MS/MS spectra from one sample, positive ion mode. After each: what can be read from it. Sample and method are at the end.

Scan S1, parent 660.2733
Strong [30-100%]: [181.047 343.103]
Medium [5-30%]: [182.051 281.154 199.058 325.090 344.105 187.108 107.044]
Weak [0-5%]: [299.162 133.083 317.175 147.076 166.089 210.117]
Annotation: Tentative composition C34H43O13+. The selected precursor is its M+1 isotope peak. Retention time: 3.0 min.

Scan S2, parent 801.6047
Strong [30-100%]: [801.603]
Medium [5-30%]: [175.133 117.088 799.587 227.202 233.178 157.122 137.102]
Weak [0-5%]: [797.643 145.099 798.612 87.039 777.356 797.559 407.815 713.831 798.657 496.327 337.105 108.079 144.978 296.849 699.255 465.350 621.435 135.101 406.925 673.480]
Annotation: By mass alone: 135.101 C6H15O3+. Retention time: 6.7 min.

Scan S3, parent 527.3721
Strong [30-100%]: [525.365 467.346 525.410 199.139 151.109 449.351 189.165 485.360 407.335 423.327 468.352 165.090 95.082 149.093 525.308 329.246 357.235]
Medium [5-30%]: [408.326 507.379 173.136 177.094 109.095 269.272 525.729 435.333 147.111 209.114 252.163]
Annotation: Neutral losses: C2H2O to 485.360, C2H4O2 to 467.346. By mass alone: 147.111 C6H15N2O2+. Retention time: 5.6 min.

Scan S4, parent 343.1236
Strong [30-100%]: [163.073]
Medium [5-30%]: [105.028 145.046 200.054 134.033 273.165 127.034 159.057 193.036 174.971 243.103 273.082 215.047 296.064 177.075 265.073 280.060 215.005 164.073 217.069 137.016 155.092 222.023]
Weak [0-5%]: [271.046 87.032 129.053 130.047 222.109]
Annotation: Tentative composition C12H23O11+. Another ion of the same compound would help confirm this. Some main peaks are unassigned, so the spectrum may be mixed. Retention time: 0.3 min.

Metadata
Sample origin: Homo sapiens
MS platform: maXis
Material: skin
Clinical group: healthy
Dataset: DrugMetabolism
